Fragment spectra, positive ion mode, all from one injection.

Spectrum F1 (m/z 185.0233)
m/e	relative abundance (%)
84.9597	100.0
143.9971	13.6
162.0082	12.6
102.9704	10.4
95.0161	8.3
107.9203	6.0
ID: Probably not a sample metabolite as such: calcium adduct ion, CaC5H9N2O3+. Estimated probability 0.93. Retention time: 3.5 min.

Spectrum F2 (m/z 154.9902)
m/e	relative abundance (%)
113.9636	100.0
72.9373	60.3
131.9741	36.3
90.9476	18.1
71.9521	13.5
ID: Reads as inorganic or metal-containing ion. Estimated probability 0.80. Retention time: 3.5 min.

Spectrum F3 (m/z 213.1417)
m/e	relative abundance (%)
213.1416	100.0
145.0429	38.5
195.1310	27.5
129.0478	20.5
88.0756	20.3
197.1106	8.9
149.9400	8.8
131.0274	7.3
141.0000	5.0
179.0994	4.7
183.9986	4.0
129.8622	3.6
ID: Reads as inorganic or metal-containing ion. This scan alone may not settle the call. Estimated probability 0.78. Retention time: 3.6 min.

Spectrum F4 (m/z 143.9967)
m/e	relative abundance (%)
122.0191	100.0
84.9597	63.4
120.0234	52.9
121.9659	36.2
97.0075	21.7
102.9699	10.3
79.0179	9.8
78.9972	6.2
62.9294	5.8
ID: Reads as inorganic or metal-containing ion. This scan alone may not settle the call. Estimated probability 0.78. Retention time: 3.8 min.

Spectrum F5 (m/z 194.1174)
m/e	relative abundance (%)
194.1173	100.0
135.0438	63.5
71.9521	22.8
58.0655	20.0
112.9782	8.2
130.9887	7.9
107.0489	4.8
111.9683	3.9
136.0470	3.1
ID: C11H16NO2+; most likely C11H16NO2 as [M]+. No structure assigned. Estimated probability 0.81. Retention time: 3.9 min.
Peak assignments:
- m/z 194.1173 precursor
- m/z 135.0438 C8H7O2+
- m/z 107.0489 C7H7O+
- m/z 58.0655 C3H8N+
Possible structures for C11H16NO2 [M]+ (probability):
- (4-carboxyphenyl)methyl-trimethylazanium, C[N+](C)(C)Cc1ccc(C(=O)O)cc1 (48%)
- (3-carboxyphenyl)methyl-trimethylazanium, C[N+](C)(C)Cc1cccc(C(=O)O)c1 (3%)
- something else (49%)

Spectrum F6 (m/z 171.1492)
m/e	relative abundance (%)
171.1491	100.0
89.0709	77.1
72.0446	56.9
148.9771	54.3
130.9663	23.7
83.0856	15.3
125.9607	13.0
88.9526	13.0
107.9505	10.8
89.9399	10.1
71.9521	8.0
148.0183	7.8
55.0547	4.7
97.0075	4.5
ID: Tentatively 3-Cyclohexyl-1,1-dimethylurea, CN(C)C(=O)NC1CCCCC1 (C9H18N2O, [M+H]+). Estimated probability 0.59. Retention time: 3.9 min.
Peak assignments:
- m/z 171.1491 precursor
- m/z 89.0709 C3H9N2O+
- m/z 83.0856 C6H11+
- m/z 72.0446 C3H6NO+
- m/z 55.0547 C4H7+
Possible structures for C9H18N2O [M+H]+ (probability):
- 3-Cyclohexyl-1,1-dimethylurea, CN(C)C(=O)NC1CCCCC1 (59%)
- something else (41%)

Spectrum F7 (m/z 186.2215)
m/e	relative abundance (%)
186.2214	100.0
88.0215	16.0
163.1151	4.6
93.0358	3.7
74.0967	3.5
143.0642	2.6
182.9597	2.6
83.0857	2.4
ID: The ion is C12H28N+. Retention time: 3.9 min.

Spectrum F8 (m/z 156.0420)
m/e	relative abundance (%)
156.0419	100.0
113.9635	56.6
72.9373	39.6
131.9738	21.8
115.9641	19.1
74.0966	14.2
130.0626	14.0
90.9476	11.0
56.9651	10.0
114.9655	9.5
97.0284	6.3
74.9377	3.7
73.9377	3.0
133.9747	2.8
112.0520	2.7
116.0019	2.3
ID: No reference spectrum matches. No formula scored well. Retention time: 3.9 min.

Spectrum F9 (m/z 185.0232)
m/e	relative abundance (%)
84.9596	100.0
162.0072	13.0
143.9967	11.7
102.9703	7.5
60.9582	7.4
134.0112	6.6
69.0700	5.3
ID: Probably not a sample metabolite as such: calcium adduct ion, CaC5H9N2O3+. Estimated probability 0.93. Retention time: 4.0 min.

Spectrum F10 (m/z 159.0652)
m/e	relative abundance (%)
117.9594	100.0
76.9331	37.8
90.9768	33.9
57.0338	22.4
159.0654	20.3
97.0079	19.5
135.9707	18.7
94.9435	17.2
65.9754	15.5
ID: Reads as inorganic or metal-containing ion. Estimated probability 0.80. Retention time: 4.0 min.

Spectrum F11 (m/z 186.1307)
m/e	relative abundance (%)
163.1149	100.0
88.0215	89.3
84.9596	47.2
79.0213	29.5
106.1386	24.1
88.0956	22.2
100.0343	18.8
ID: Tentative composition C10H20NS+. This scan alone may not settle the call. Retention time: 4.0 min.

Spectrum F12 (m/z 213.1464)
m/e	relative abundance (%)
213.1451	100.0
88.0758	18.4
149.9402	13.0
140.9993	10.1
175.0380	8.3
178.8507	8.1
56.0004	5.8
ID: Reads as inorganic or metal-containing ion. This scan alone may not settle the call. Estimated probability 0.78. Retention time: 4.0 min.

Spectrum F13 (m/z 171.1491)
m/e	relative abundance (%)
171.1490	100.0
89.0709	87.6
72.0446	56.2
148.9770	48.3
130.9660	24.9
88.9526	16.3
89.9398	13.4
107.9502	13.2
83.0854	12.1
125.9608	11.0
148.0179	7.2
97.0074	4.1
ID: Tentatively 3-Cyclohexyl-1,1-dimethylurea, CN(C)C(=O)NC1CCCCC1 (C9H18N2O, [M+H]+). Estimated probability 0.60. Retention time: 4.2 min.
Peak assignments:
- m/z 171.1490 precursor
- m/z 89.0709 C3H9N2O+
- m/z 83.0854 C6H11+
- m/z 72.0446 C3H6NO+
Possible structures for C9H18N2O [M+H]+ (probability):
- 3-Cyclohexyl-1,1-dimethylurea, CN(C)C(=O)NC1CCCCC1 (60%)
- something else (40%)

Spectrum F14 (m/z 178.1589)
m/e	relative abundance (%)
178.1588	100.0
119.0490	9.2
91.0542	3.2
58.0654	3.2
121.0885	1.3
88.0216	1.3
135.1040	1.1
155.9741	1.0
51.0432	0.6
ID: Tentative composition C12H20N+. Retention time: 4.3 min.

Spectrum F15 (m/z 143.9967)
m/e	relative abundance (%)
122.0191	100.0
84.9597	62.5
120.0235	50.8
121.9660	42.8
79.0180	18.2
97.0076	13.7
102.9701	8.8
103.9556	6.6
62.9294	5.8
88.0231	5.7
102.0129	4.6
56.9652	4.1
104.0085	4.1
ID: Reads as inorganic or metal-containing ion. This scan alone may not settle the call. Estimated probability 0.78. Retention time: 4.3 min.

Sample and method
Acquired on: Q Exactive
Run type: blank
Method: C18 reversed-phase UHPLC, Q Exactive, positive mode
Data set: SEED - Rat Cecum
